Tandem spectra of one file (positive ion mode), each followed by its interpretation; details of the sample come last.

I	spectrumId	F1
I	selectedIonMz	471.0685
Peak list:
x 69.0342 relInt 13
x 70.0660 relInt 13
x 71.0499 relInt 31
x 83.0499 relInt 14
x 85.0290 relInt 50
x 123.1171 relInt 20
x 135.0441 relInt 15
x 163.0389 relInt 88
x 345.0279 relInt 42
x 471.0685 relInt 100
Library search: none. Candidate ion formulas, none certain: C21H15N2O11+, score 0.08. Low-mass fragments fit 123.1171 C9H15+, 85.0290 C4H5O2+. Energy setting: 27.5.

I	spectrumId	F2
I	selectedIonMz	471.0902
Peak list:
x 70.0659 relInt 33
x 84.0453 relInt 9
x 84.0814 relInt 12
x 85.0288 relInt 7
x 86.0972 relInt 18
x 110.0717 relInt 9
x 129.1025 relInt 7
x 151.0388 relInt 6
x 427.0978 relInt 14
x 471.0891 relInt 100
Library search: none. No confident formula. Low-mass fragments fit 151.0388 C8H7O3+, 129.1025 C6H13N2O+, 110.0717 C5H8N3+, 85.0288 C4H5O2+, 84.0814 C5H10N+. Energy setting: 27.5.

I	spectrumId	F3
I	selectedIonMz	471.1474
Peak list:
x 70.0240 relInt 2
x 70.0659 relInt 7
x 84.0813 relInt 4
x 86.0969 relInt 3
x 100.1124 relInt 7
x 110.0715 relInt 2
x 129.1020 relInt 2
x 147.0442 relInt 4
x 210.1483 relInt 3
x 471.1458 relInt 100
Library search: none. No confident formula. Low-mass fragments fit 129.1020 C6H13N2O+, 110.0715 C5H8N3+, 100.1124 C6H14N+, 86.0969 C5H12N+, 84.0813 C5H10N+. Energy setting: 27.5.

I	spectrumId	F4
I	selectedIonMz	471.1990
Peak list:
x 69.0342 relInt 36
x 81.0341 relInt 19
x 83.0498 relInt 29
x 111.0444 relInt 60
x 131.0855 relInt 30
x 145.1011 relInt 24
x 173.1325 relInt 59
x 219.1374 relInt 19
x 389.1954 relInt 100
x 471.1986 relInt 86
Assigned ions: 389.1954 C22H29O6+, 111.0444 C6H7O2+. Tentative composition C24H32NaO8+. Energy setting: 27.5.

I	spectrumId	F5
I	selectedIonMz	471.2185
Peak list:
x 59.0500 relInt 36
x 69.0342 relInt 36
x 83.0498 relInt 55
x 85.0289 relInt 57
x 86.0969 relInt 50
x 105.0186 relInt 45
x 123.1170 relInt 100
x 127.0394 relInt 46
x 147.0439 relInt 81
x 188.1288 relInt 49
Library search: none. No confident formula. Low-mass fragments fit 127.0394 C6H7O3+, 123.1170 C9H15+, 86.0969 C5H12N+, 85.0289 C4H5O2+, 83.0498 C5H7O+. Energy setting: 27.5.

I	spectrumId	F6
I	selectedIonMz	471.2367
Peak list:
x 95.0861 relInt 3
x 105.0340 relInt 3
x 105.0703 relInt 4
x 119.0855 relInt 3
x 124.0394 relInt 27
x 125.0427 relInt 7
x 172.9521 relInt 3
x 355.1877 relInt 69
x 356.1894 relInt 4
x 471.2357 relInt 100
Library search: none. No confident formula. Low-mass fragments fit 124.0394 C6H6NO2+, 105.0703 C8H9+. Energy setting: 27.5.

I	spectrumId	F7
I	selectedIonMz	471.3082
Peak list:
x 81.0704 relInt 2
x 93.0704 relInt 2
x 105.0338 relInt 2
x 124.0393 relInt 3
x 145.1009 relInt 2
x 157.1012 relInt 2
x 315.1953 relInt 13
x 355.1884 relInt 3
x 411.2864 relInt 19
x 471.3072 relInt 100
Main product ions: 411.2864 C25H40NaO3+, 355.1884 C20H28NaO4+, 315.1953 C20H27O3+, 93.0704 C7H9+. Tentative composition C27H44NaO5+. Energy setting: 27.5.
Ranked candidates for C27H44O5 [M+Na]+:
  0.18 COC(=O)CCC(C)C1CCC2C3CCC4CC(OC(C)=O)CCC4(C)C3CC(O)C12C
  0.06 COC(=O)CCC(C)C1CCC2C3C(OC(C)=O)CC4CC(O)CCC4(C)C3CCC12C
  0.05 COC(=O)CCC(C)C1CC(O)C2C3C(OC(C)=O)CC4CCCCC4(C)C3CCC12C
  0.71 none of these

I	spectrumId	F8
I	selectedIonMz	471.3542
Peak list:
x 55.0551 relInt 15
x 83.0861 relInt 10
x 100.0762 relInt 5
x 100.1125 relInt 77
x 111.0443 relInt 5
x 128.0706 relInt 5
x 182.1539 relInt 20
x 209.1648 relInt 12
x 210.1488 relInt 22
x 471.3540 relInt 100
Fragment formulas: 210.1488 C12H20NO2+, 182.1539 C11H20NO+, 100.1125 C6H14N+, 55.0551 C4H7+. [M+H]+ of C24H46N4O5; best candidate, uncertain: NCCCCCCNC(=O)CCCCC(=O)NCCCCCCNC(=O)CCCCC(=O)O. Energy setting: 27.5.
Ranked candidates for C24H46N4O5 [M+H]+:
  0.63 NCCCCCCNC(=O)CCCCC(=O)NCCCCCCNC(=O)CCCCC(=O)O
  0.37 none of these

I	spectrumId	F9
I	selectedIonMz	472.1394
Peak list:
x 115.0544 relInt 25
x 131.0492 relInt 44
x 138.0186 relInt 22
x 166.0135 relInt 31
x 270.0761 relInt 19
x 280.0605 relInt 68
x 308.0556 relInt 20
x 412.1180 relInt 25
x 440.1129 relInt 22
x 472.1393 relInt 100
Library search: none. Candidate ion formulas, none certain: C27H22NO7+, score 0.85; C19H26N3O9S+, score 0.09. The first would be C27H21NO7 as [M+H]+. Under C27H22NO7+: assigned ions: 280.0605 C16H10NO4+, 166.0135 C7H4NO4+, 131.0492 C9H7O+, 115.0544 C9H7+. Losses from the precursor: CH4O to 440.1129, C2H4O2 to 412.1180. Energy setting: 27.5.

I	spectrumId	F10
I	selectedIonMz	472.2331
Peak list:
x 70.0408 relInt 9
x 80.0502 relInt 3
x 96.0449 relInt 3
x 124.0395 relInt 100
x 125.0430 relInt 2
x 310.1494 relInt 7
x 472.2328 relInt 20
Ion C26H34NO7+, likely [M+H]+ of C26H33NO7; structure open. Class: Prenol lipids. Energy setting: 27.5.
Ranked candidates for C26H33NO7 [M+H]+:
  0.13 CC1=CCC(OC(=O)c2cccnc2)C2C1(C)C(O)C(O)C1(C)OC3(CCC21C)COC(=O)C3
  0.12 CC1=CCCC2C1(C)C(OC(=O)c1cccnc1)C(O)C(C)(O)C2(C)C1CC2COC(=O)C2O1
  0.06 CC1=CCCC2C1(C)C(OC(=O)c1cccnc1)C(O)C(C)(O)C2(C)CCC1=C(O)C(=O)OC1
  0.06 Scutebarbatine G, CC1=CCCC2C1(C)C(O)C(O)C1(C)OC3(COC(=O)C3)CC(OC(=O)c3cccnc3)C21C
  0.63 none of these

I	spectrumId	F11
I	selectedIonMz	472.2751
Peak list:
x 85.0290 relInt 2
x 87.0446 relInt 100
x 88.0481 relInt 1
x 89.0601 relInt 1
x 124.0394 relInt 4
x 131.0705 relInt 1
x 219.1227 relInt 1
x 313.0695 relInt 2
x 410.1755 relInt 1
Tentative composition C20H42NO11+. Energy setting: 27.5.
Ranked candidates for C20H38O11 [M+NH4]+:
  0.11 CC(=O)OCCOCCOCCOCCOCCOCCOCCOCCOC(C)=O
  0.05 Methyl cellulose, COCC1OC(OC2C(COC)OC(OC)C(OC)C2OC)C(OC)C(OC)C1OC
  0.84 none of these

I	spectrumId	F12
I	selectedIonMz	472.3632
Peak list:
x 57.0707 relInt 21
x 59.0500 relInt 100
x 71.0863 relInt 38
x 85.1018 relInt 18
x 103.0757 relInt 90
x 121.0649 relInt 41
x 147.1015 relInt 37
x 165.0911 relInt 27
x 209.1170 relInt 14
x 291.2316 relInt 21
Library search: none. No confident formula. Low-mass fragments fit 147.1015 C7H15O3+, 121.0649 C8H9O+, 103.0757 C5H11O2+, 85.1018 C6H13+. Energy setting: 27.5.

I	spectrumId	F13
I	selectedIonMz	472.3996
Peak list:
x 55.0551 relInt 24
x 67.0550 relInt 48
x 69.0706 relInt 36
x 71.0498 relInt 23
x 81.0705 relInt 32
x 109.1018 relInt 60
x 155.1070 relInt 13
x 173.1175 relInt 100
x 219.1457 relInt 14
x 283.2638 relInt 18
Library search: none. No confident formula. Low-mass fragments fit 173.1175 C9H17O3+, 155.1070 C9H15O2+, 109.1018 C8H13+, 81.0705 C6H9+, 71.0498 C4H7O+. Energy setting: 27.5.

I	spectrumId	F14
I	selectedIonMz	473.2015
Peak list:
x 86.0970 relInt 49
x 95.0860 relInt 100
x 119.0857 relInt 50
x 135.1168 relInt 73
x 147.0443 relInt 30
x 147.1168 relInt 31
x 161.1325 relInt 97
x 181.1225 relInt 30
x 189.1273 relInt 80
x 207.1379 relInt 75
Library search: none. No confident formula. Low-mass fragments fit 161.1325 C12H17+, 135.1168 C10H15+, 119.0857 C9H11+, 95.0860 C7H11+, 86.0970 C5H12N+. Energy setting: 27.5.

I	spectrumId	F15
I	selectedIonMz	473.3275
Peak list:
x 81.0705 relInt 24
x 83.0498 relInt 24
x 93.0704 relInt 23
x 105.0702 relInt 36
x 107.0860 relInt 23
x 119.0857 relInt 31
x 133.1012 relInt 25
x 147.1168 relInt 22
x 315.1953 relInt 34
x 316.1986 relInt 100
Assigned ions: 315.1953 C20H27O3+, 133.1012 C10H13+, 119.0857 C9H11+, 105.0702 C8H9+, 83.0498 C5H7O+, 81.0705 C6H9+. The ion is C29H45O5+. Energy setting: 27.5.

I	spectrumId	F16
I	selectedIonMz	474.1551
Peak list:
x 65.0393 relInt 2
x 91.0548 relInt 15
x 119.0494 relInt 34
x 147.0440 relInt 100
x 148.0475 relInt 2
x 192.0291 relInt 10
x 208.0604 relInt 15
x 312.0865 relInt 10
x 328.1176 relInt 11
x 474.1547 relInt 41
Fragments: 147.0440 C9H7O2+, 119.0494 C8H7O+. Tentative composition C27H24NO7+. Energy setting: 27.5.

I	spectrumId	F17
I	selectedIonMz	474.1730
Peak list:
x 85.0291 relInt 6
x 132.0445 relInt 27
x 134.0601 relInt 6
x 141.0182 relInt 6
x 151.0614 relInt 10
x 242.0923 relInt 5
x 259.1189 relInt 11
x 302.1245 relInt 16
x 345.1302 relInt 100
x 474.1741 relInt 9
Fragments: 345.1302 C15H17N6O4+, 151.0614 C6H7N4O+, 132.0445 C8H6NO+. [M+H]+ of C20H23N7O7, probably Folinic acid, Nc1nc(=O)c2c([nH]1)NCC(CNc1ccc(C(=O)NC(CCC(=O)O)C(=O)O)cc1)N2C=O. Energy setting: 27.5.
Ranked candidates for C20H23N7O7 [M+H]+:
  0.70 Folinic acid, Nc1nc(=O)c2c([nH]1)NCC(CNc1ccc(C(=O)NC(CCC(=O)O)C(=O)O)cc1)N2C=O
  0.30 none of these

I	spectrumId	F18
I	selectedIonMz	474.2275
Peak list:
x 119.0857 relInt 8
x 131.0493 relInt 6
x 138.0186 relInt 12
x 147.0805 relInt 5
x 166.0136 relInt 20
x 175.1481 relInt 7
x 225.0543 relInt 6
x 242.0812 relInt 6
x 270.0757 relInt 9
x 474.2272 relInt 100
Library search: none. Candidate ion formulas, none certain: C29H32NO5+, score 0.88. Under C29H32NO5+: assigned ions: 270.0757 C15H12NO4+, 166.0136 C7H4NO4+, 138.0186 C6H4NO3+, 119.0857 C9H11+. Energy setting: 27.5.

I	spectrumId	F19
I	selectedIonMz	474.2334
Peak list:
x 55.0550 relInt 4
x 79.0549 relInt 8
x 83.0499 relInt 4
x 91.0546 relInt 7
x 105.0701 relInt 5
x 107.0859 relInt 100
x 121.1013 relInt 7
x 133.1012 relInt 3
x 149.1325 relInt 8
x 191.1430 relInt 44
Fragments: 191.1430 C13H19O+, 149.1325 C11H17+, 121.1013 C9H13+, 107.0859 C8H11+, 91.0546 C7H7+, 79.0549 C6H7+. Ion C22H36NO10+, likely [M+NH4]+ of C22H32O10; structure open. Energy setting: 27.5.

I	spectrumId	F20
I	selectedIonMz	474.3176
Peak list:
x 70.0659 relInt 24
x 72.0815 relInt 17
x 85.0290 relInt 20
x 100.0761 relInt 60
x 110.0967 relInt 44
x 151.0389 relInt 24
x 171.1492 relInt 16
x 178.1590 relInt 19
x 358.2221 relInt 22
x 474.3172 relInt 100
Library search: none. No confident formula. Low-mass fragments fit 171.1492 C9H19N2O+, 110.0967 C7H12N+, 100.0761 C5H10NO+, 85.0290 C4H5O2+. Energy setting: 27.5.

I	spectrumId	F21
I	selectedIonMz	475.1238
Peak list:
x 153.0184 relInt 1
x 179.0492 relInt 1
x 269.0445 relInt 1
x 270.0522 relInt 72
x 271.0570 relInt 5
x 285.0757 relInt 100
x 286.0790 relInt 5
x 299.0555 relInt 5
Fragments: 299.0555 C16H11O6+, 285.0757 C16H13O5+. Tentatively COC(=O)C1OC(Oc2cc3oc(-c4ccccc4)cc(=O)c3c(O)c2OC)C(O)C(O)C1O or a related isomer (C23H22O11, [M+H]+). Class: Flavonoids. Energy setting: 27.5.
Ranked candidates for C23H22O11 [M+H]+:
  0.35 COC(=O)C1OC(Oc2cc3oc(-c4ccccc4)cc(=O)c3c(O)c2OC)C(O)C(O)C1O
  0.65 none of these

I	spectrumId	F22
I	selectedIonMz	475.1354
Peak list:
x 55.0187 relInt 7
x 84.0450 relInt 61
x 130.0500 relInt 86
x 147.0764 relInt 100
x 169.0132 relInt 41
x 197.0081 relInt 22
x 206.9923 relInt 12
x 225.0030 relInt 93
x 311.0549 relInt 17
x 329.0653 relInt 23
Fragments: 225.0030 C9H5O7+, 147.0764 C5H11N2O3+, 130.0500 C5H8NO3+. Ion C22H23N2O10+, likely [M+H]+ of C22H22N2O10; structure open. Class: Carboxylic acids and derivatives. Energy setting: 27.5.

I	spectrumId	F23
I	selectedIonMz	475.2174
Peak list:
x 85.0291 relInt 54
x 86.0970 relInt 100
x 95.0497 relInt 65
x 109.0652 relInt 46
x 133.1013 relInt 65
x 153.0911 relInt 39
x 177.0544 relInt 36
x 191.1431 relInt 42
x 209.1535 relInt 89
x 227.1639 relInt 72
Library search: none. No confident formula. Low-mass fragments fit 133.1013 C10H13+, 109.0652 C7H9O+, 95.0497 C6H7O+, 86.0970 C5H12N+, 85.0291 C4H5O2+. Energy setting: 27.5.

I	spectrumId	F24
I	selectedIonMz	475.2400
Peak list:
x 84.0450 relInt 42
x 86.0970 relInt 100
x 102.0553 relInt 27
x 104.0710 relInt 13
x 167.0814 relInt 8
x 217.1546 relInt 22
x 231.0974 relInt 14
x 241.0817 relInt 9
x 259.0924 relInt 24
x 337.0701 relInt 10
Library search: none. Candidate ion formulas, none certain: C20H35N4O9+, score 0.19. Low-mass fragments fit 167.0814 C8H11N2O2+, 104.0710 C4H10NO2+, 102.0553 C4H8NO2+, 86.0970 C5H12N+, 84.0450 C4H6NO+. Energy setting: 27.5.

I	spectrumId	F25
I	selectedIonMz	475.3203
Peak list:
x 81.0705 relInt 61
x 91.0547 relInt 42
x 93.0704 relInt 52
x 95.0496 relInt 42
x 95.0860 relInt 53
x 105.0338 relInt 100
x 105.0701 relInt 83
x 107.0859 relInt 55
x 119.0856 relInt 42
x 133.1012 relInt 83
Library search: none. Candidate ion formulas, none certain: C32H43O3+, score 0.80. The first would be C32H42O3 as [M+H]+. Under C32H43O3+: fragments: 133.1012 C10H13+, 105.0701 C8H9+, 105.0338 C7H5O+. Energy setting: 27.5.

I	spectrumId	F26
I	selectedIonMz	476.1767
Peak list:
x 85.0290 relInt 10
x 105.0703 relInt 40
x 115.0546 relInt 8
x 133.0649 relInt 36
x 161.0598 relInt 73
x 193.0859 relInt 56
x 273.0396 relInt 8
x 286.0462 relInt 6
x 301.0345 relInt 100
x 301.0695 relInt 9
Peaks explained: 193.0859 C11H13O3+, 161.0598 C10H9O2+. Ion C20H30NO12+, likely [M+NH4]+ of C20H26O12; structure open. Class: Organooxygen compounds. Energy setting: 27.5.
Ranked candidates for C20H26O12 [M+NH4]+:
  0.20 COc1cc(C=CCO)cc(OC)c1OC1OC(COC(=O)CC(=O)O)C(O)C(O)C1O (in silico)
  0.80 none of these

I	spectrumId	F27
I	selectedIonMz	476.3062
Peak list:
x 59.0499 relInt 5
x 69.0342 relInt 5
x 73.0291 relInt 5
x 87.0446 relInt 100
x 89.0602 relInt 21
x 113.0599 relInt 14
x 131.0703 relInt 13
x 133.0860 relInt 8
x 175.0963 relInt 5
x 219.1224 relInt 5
Fragments: 131.0703 C6H11O3+, 113.0599 C6H9O2+, 89.0602 C4H9O2+, 87.0446 C4H7O2+. [M+NH4]+ of C20H42O11, probably decaethylene glycol, OCCOCCOCCOCCOCCOCCOCCOCCOCCOCCO. Class: Organooxygen compounds. Energy setting: 27.5.
Ranked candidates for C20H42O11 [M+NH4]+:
  0.73 decaethylene glycol, OCCOCCOCCOCCOCCOCCOCCOCCOCCOCCO
  0.03 COC(COCCOCCOCCOCCOCCOCCOCCOCCO)OC
  0.24 none of these

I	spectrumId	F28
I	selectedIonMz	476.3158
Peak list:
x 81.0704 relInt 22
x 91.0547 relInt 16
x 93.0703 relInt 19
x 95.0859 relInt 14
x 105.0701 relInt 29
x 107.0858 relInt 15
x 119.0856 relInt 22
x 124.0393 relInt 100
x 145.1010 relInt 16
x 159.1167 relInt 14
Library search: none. Candidate ion formulas, none certain: C31H42NO3+, score 0.86. The first would be C31H41NO3 as [M+H]+. Under C31H42NO3+: fragment formulas: 124.0393 C6H6NO2+, 105.0701 C8H9+, 81.0704 C6H9+. Energy setting: 27.5.

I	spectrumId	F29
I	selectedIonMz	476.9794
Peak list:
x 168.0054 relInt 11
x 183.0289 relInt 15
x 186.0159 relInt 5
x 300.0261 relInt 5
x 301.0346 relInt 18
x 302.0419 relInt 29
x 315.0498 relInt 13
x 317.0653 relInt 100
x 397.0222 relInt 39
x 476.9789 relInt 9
Fragments: 397.0222 C16H13O10S+, 301.0346 C15H9O7+, 183.0289 C8H7O5+. Ion C16H13O13S2+, likely [M+H]+ of C16H12O13S2; structure open. Some main peaks are unassigned, so the spectrum may be mixed. Energy setting: 27.5.

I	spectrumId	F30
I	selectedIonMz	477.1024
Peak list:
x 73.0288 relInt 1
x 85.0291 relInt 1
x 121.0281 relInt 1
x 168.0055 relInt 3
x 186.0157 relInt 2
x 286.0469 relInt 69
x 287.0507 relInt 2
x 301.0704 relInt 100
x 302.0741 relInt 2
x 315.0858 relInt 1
Tentatively Chrysoeriol glucuronide, COc1cc(-c2cc(=O)c3c(O)cc(OC4OC(C(=O)O)C(O)C(O)C4O)cc3o2)ccc1O or a related isomer (C22H20O12, [M+H]+). Class: Flavonoids. Energy setting: 27.5.
Ranked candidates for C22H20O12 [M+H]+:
  0.26 Chrysoeriol glucuronide, COc1cc(-c2cc(=O)c3c(O)cc(OC4OC(C(=O)O)C(O)C(O)C4O)cc3o2)ccc1O
  0.17 Diosmetin 7-glucuronide, COc1ccc(-c2cc(=O)c3c(O)cc(OC4OC(C(=O)O)C(O)C(O)C4O)cc3o2)cc1O
  0.57 none of these

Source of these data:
Species named by the depositors: Scutellaria barbata
Instrument: Q Exactive
Data set: Reference metabolome of Scutellaria barbata, several tissues, redundant spectra removed
